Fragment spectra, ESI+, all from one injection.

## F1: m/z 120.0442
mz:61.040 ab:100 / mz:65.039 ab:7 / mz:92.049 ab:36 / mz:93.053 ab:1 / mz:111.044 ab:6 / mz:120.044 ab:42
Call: Ion C7H6NO+, likely [M+H]+ of C7H5NO; structure open. Much of the strong signal is not assigned to this ion. It comes off at 42 s.

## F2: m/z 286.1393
mz:84.044 ab:16 (C4H6NO+) / mz:97.065 ab:11 (C6H9O+ (loss of C6H11N3O4)) / mz:100.076 ab:20 (C5H10NO+ (loss of C7H10N2O4)) / mz:123.044 ab:23 (C7H7O2+ (loss of C5H13N3O3)) / mz:129.066 ab:11 (C5H9N2O2+ (loss of C7H11NO3)) / mz:130.050 ab:33 (C5H8NO3+ (loss of C7H12N2O2)) / mz:141.102 ab:62 (C7H13N2O+ (loss of C5H7NO4)) / mz:147.076 ab:12 (C5H11N2O3+ (loss of C7H9NO2)) / mz:169.097 ab:20 (C8H13N2O2+ (loss of C4H7NO3)) / mz:211.108 ab:100 (C10H15N2O3+ (loss of C2H5NO2))
Call: Ion C12H20N3O5+, likely [M+H]+ of C12H19N3O5; structure open. It comes off at 42 s.

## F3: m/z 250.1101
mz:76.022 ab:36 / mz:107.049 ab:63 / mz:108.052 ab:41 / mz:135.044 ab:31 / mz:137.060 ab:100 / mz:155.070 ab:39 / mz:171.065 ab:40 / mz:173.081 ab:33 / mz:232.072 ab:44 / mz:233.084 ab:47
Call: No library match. Ranked ion formulas (unconfirmed): C10H20NO4S+ 0.66. Top candidate: [M+H]+ of C10H19NO4S. Under C10H20NO4S+: main product ions: 233.084 C10H17O4S+, 173.081 C8H13O4+, 171.065 C8H11O4+, 155.070 C8H11O3+, 137.060 C8H9O2+, 135.044 C8H7O2+, 107.049 C7H7O+, 76.022 C2H6NS+. Neutral losses: NH3 to 233.084. It comes off at 44 s.

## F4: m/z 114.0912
mz:58.029 ab:2 (C2H4NO+ (loss of C4H8)) / mz:58.066 ab:1 (C3H8N+ (loss of C3H4O)) / mz:70.065 ab:12 (C4H8N+ (loss of C2H4O)) / mz:72.081 ab:1 (C4H10N+ (loss of C2H2O)) / mz:86.071 ab:4 / mz:86.096 ab:1 (C5H12N+ (loss of CO)) / mz:104.082 ab:1 / mz:114.091 ab:100 (C6H12NO+ (precursor))
Call: Ion C6H12NO+, likely [M+H]+ of C6H11NO; structure open. It comes off at 48 s.

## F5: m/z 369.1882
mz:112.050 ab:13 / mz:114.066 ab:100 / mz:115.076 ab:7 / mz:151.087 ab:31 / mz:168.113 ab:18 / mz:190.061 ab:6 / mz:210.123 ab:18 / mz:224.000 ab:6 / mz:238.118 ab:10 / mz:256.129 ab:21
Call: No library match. No formula scored well. By mass alone: 168.113 C8H14N3O+, 151.087 C8H11N2O+, 115.076 C6H11O2+, 114.066 C4H8N3O+, 112.050 C4H6N3O+. It comes off at 49 s.

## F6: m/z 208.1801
mz:130.058 ab:5 / mz:146.060 ab:7 / mz:147.063 ab:8 / mz:148.066 ab:16 / mz:148.112 ab:4 / mz:149.107 ab:100 (C9H13N2+ (loss of C3H9N)) / mz:164.070 ab:4 / mz:190.076 ab:33 / mz:190.106 ab:7 / mz:191.080 ab:8
Call: Tentative composition C12H22N3+. It comes off at 51 s.

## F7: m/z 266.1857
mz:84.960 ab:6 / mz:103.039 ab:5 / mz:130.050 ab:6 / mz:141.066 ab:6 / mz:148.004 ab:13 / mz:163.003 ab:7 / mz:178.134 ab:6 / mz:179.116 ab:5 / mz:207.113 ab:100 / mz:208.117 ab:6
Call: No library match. No formula scored well. Neutral losses: C3H9N to 207.113. By mass alone: 141.066 C6H9N2O2+. It comes off at 54 s.

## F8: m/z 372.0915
mz:114.066 ab:35 / mz:121.028 ab:100 (C7H5O2+) / mz:196.060 ab:35 (C9H10NO4+ (loss of C6H8O6)) / mz:196.097 ab:68 (C10H14NO3+ (loss of C5H4O7)) / mz:197.080 ab:16 (C10H13O4+ (loss of C5H5NO6)) / mz:224.023 ab:44 / mz:242.034 ab:12 / mz:248.034 ab:16 / mz:266.044 ab:19 / mz:330.004 ab:13
Call: Ion C15H18NO10+, likely [M+H]+ of C15H17NO10; structure open. A better scan would help confirm this. It comes off at 56 s.
Candidates for C15H17NO10 [M+H]+, with the chance of each: O=C(O)CNC(=O)c1ccccc1OC1OC(C(=O)O)C(O)C(O)C1O (0.17) | O=C(O)CNC(=O)c1ccc(OC2OC(C(=O)O)C(O)C(O)C2O)cc1 (in silico) (0.12) | salicyluric beta-glucuronide, O=C(CNC(=O)c1ccccc1O)OC1OC(C(=O)O)C(O)C(O)C1O (0.10) | O=C(O)CNC(=O)c1cccc(OC2OC(C(=O)O)C(O)C(O)C2O)c1 (0.03) | not listed (0.58)

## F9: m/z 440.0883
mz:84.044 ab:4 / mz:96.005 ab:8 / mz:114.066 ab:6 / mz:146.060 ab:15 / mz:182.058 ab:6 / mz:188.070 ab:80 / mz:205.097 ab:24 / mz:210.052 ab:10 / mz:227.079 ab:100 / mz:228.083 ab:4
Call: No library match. Ranked ion formulas (unconfirmed): C12H18N5O13+ 0.25. By mass alone: 114.066 C4H8N3O+. It comes off at 60 s.

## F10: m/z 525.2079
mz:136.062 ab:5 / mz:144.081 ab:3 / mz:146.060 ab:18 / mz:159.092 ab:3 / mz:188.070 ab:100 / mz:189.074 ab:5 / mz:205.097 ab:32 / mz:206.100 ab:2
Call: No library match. No formula scored well. It comes off at 62 s.

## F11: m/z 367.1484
mz:109.065 ab:29 (C7H9O+) / mz:114.066 ab:30 / mz:120.081 ab:51 (C8H10N+) / mz:137.060 ab:100 (C8H9O2+) / mz:146.060 ab:22 (C9H8NO+) / mz:155.070 ab:60 (C8H11O3+) / mz:166.086 ab:30 (C9H12NO2+) / mz:173.081 ab:86 (C8H13O4+ (loss of C9H10N2O3)) / mz:188.070 ab:22 (C11H10NO2+ (loss of C6H13NO5)) / mz:192.065 ab:28 (C10H10NO3+ (loss of C7H13NO4))
Call: Ion C17H23N2O7+, likely [M+H]+ of C17H22N2O7; structure open. A better scan would help confirm this. It comes off at 62 s.

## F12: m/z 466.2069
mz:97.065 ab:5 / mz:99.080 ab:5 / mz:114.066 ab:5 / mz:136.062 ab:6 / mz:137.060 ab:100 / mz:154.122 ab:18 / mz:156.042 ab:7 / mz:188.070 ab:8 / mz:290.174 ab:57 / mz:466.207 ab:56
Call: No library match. Ranked ion formulas (unconfirmed): C24H28N5O5+ 0.21. Neutral losses: C6H8O6 to 290.174. By mass alone: 136.062 C5H6N5+. It comes off at 65 s.

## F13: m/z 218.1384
mz:55.055 ab:18 (C4H7+ (loss of C6H13NO4)) / mz:61.040 ab:100 / mz:69.070 ab:18 (C5H9+ (loss of C5H11NO4)) / mz:72.081 ab:39 (C4H10N+ (loss of C6H10O4)) / mz:97.101 ab:19 (C7H13+ (loss of C3H7NO4)) / mz:154.122 ab:61 (C9H16NO+ (loss of CH2O2 + H2O)) / mz:156.081 ab:50 / mz:172.133 ab:48 (C9H18NO2+ (loss of CH2O2)) / mz:176.070 ab:34 / mz:200.128 ab:35 (C10H18NO3+ (loss of H2O))
Call: The ion is C10H20NO4+. It comes off at 66 s.

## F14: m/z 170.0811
mz:95.013 ab:79 (C5H3O2+ (loss of C3H9NO)) / mz:95.049 ab:59 (C6H7O+ (loss of C2H5NO2)) / mz:96.068 ab:22 / mz:109.076 ab:48 / mz:124.039 ab:27 (C6H6NO2+ (loss of C2H6O)) / mz:124.076 ab:52 (C7H10NO+ (loss of CH2O2)) / mz:124.087 ab:100 / mz:152.034 ab:27 / mz:152.070 ab:34 (C8H10NO2+ (loss of H2O)) / mz:170.081 ab:75 (C8H12NO3+ (precursor))
Call: Ion C8H12NO3+, likely [M+H]+ of C8H11NO3; structure open. It comes off at 67 s.
Candidates for C8H11NO3 [M+H]+, with the chance of each: 2-[[(2E,4E)-hexa-2,4-dienoyl]amino]acetic acid, CC=CC=CC(=O)NCC(=O)O (in silico) (0.11) | not listed (0.89)

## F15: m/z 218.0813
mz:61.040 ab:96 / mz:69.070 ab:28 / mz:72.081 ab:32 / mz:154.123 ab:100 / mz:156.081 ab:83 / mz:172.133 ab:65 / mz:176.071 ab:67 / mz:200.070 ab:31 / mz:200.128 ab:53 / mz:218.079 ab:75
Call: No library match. No formula scored well. Neutral losses: H2O to 200.070, C2H2O to 176.071. By mass alone: 156.081 C11H10N+, 69.070 C5H9+. It comes off at 68 s.

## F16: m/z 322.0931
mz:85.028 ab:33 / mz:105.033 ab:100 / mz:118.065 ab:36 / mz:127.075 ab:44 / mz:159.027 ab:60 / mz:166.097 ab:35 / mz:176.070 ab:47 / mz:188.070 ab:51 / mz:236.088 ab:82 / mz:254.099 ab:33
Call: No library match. No formula scored well. By mass alone: 127.075 C7H11O2+, 118.065 C8H8N+, 85.028 C4H5O2+. It comes off at 69 s.

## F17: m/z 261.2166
mz:70.065 ab:17 (C4H8N+ (loss of C9H21NO3)) / mz:84.044 ab:22 (C4H6NO+ (loss of C9H23NO2)) / mz:84.081 ab:100 (C5H10N+ (loss of C8H19NO3)) / mz:86.096 ab:32 (C5H12N+ (loss of C8H17NO3)) / mz:130.050 ab:39 (C5H8NO3+ (loss of C8H21N)) / mz:130.086 ab:68 (C6H12NO2+ (loss of C7H17NO)) / mz:146.060 ab:18 / mz:188.070 ab:34 / mz:202.048 ab:24 / mz:261.217 ab:72 (C13H29N2O3+ (precursor))
Call: The ion is C13H29N2O3+. Class: Carboxylic acids and derivatives. A better scan would help confirm this. It comes off at 77 s.

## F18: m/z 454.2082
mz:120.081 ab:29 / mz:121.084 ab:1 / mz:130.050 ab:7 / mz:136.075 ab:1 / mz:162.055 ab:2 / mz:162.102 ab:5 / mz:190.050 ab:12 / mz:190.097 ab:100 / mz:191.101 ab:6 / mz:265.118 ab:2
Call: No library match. No formula scored well. By mass alone: 130.050 C5H8NO3+, 120.081 C8H10N+. Commonly read as 120.081 (phenylalanine immonium), though other structures fit. It comes off at 90 s.

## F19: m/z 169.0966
mz:70.065 ab:44 (C4H8N+ (loss of C4H5NO2)) / mz:95.013 ab:98 (C5H3O2+ (loss of C3H10N2)) / mz:95.049 ab:27 (C6H7O+ (loss of C2H6N2O)) / mz:98.060 ab:17 (C5H8NO+ (loss of C3H5NO)) / mz:100.076 ab:30 (C5H10NO+ (loss of C3H3NO)) / mz:109.076 ab:44 (C6H9N2+ (loss of C2H4O2)) / mz:124.039 ab:38 (C6H6NO2+ (loss of C2H7N)) / mz:124.087 ab:100 / mz:151.086 ab:21 (C8H11N2O+ (loss of H2O)) / mz:169.097 ab:76 (C8H13N2O2+ (precursor))
Call: Ion C8H13N2O2+, likely [M+H]+ of C8H12N2O2; structure open. It comes off at 92 s.
Candidates for C8H12N2O2 [M+H]+, with the chance of each: N-(3-aminopropyl)furan-2-carboxamide, NCCCNC(=O)c1ccco1 (0.49) | not listed (0.51)

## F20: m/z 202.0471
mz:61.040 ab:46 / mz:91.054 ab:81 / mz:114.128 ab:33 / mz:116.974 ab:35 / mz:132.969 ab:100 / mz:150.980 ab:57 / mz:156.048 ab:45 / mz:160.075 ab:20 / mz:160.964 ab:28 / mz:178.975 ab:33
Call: Tentative composition C9H9NNaO3+. Another ion of the same compound would help confirm this. Much of the strong signal is not assigned to this ion. It comes off at 103 s.

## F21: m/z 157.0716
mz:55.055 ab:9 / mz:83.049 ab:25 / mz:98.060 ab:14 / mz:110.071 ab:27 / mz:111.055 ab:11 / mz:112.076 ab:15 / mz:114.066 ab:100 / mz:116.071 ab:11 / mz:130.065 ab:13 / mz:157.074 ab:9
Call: The ion is C5H9N4O2+. It comes off at 104 s.

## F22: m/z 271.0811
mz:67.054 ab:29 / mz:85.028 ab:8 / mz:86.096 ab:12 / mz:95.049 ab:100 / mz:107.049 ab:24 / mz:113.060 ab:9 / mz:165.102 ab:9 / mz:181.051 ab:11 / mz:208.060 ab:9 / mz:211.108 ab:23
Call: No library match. No formula scored well. Neutral losses: C6H8O6 to 95.049. By mass alone: 113.060 C6H9O2+, 107.049 C7H7O+, 95.049 C6H7O+, 85.028 C4H5O2+, 67.054 C5H7+. It comes off at 106 s.

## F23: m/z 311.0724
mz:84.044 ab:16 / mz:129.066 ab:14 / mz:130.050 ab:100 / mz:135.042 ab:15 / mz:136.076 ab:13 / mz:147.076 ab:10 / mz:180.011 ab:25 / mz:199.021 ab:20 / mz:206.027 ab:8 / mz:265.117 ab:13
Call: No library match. Ranked ion formulas (unconfirmed): C10H19N2O5S2+ 0.30. Neutral losses: C6H8O6 to 135.042. By mass alone: 147.076 C5H11N2O3+, 84.044 C4H6NO+. Commonly read as 84.044 (glutamate or glutamine fragment), though other structures fit. It comes off at 107 s.

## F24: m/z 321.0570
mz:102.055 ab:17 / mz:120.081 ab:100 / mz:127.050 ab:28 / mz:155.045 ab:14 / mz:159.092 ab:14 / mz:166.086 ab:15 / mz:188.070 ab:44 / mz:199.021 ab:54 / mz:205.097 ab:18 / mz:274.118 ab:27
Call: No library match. Ranked ion formulas (unconfirmed): C11H17N2O5S2+ 0.11. By mass alone: 155.045 C6H7N2O3+, 127.050 C5H7N2O2+, 120.081 C8H10N+, 102.055 C4H8NO2+. Commonly read as 120.081 (phenylalanine immonium), though other structures fit. It comes off at 107 s.

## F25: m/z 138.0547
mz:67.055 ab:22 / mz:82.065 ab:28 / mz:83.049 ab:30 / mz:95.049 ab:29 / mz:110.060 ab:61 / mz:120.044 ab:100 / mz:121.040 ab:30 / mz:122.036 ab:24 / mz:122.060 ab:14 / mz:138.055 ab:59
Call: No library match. No formula scored well. Neutral losses: H2O to 120.044, CO to 110.060, HNCO to 95.049. By mass alone: 122.060 C7H8NO+, 110.060 C6H8NO+, 95.049 C6H7O+, 83.049 C5H7O+, 82.065 C5H8N+, 67.055 C5H7+. It comes off at 108 s.

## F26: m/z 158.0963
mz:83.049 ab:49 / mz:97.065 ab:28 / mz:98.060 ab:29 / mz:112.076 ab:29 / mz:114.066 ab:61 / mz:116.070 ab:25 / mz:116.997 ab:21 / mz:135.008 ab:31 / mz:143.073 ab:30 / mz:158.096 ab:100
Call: Tentative composition C11H12N+. Possibly formed in the source. It comes off at 112 s.

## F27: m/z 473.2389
mz:129.066 ab:10 (C5H9N2O2+) / mz:130.050 ab:48 (C5H8NO3+) / mz:147.076 ab:9 (C5H11N2O3+) / mz:158.096 ab:72 (C11H12N+) / mz:168.081 ab:8 (C12H10N+) / mz:175.078 ab:15 / mz:188.071 ab:27 (C11H10NO2+) / mz:214.086 ab:29 (C13H12NO2+) / mz:231.113 ab:100 (C13H15N2O2+) / mz:243.133 ab:16 (C11H19N2O4+)
Call: Tentative composition C24H33N4O6+. It comes off at 112 s.

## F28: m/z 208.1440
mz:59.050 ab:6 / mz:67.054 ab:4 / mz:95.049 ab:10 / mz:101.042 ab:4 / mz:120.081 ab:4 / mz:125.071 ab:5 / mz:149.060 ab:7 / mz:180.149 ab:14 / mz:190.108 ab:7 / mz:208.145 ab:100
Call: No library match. No formula scored well. Neutral losses: CO to 180.149. By mass alone: 120.081 C8H10N+, 95.049 C6H7O+, 67.054 C5H7+, 59.050 C3H7O+. Commonly read as 120.081 (phenylalanine immonium), though other structures fit. It comes off at 115 s.

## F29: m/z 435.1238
mz:61.040 ab:12 / mz:142.047 ab:100 (C4H9NNaO3+) / mz:158.044 ab:50 / mz:163.075 ab:39 (C10H11O2+) / mz:168.027 ab:18 (C5H7NNaO4+) / mz:175.078 ab:29 / mz:177.090 ab:23 (C11H13O2+) / mz:259.100 ab:31 / mz:290.085 ab:64 / mz:316.064 ab:29 (C11H11N5NaO5+ (loss of C4H9NO3))
Call: [M+Na]+ of C15H20N6O8, probably N6-Threonylcarbamoyladenosine, CC(O)C(NC(=O)Nc1ncnc2c1ncn2C1OC(CO)C(O)C1O)C(=O)O. Class: Purine nucleosides. It comes off at 116 s.
Candidates for C15H20N6O8 [M+Na]+, with the chance of each: N6-Threonylcarbamoyladenosine, CC(O)C(NC(=O)Nc1ncnc2c1ncn2C1OC(CO)C(O)C1O)C(=O)O (0.72) | not listed (0.28)

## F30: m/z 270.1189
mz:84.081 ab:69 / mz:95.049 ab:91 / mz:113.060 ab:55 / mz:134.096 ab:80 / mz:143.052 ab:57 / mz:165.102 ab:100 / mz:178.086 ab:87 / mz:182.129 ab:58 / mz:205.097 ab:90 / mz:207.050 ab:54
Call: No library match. No formula scored well. It comes off at 117 s.

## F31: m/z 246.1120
mz:60.081 ab:4 / mz:61.040 ab:9 / mz:81.034 ab:100 (C5H5O+ (loss of C9H11NO2)) / mz:85.028 ab:48 (C4H5O2+ (loss of C10H11NO)) / mz:86.096 ab:4 / mz:99.044 ab:6 (C5H7O2+ (loss of C9H9NO)) / mz:157.076 ab:13 / mz:158.060 ab:5 (C10H8NO+ (loss of C4H8O2)) / mz:163.002 ab:7 / mz:187.096 ab:9
Call: Tentative composition C14H16NO3+. It comes off at 117 s.

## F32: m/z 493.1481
mz:70.065 ab:7 / mz:105.070 ab:7 (C8H9+) / mz:114.066 ab:4 / mz:133.065 ab:17 (C9H9O+) / mz:161.060 ab:100 (C10H9O2+) / mz:162.063 ab:5 / mz:193.086 ab:99 (C11H13O3+) / mz:194.090 ab:6 / mz:229.154 ab:7 / mz:305.011 ab:3
Call: Tentative composition C27H25O9+. It comes off at 119 s.

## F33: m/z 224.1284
mz:107.049 ab:81 (C7H7O+ (loss of C5H11NO2)) / mz:110.060 ab:43 (C6H8NO+ (loss of C6H10O2)) / mz:114.066 ab:39 / mz:149.059 ab:43 (C9H9O2+ (loss of C3H9NO)) / mz:161.108 ab:57 / mz:162.091 ab:42 (C10H12NO+ (loss of C2H6O2)) / mz:178.098 ab:46 (C11H14O2+•) / mz:179.118 ab:44 / mz:207.114 ab:100 / mz:224.128 ab:81 (C12H18NO3+ (precursor))
Call: Tentative composition C12H18NO3+. The call may need more than this one scan. It comes off at 124 s.

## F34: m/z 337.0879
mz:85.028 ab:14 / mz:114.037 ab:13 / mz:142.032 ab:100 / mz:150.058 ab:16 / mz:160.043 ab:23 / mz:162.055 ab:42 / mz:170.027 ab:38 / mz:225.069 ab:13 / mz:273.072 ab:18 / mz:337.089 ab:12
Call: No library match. Ranked ion formulas (unconfirmed): C12H21N2O5S2+ 0.44. Neutral losses: CH2O2 + H2O to 273.072. By mass alone: 85.028 C4H5O2+. It comes off at 130 s.

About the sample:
Source: Homo sapiens
Acquired on: Q Exactive
Sample metadata: clinical group: no diabetes, overweight; method: C18 RP-UHPLC, positive mode, Q Exactive; material: urine
Project: IIN - Seed Urine Data
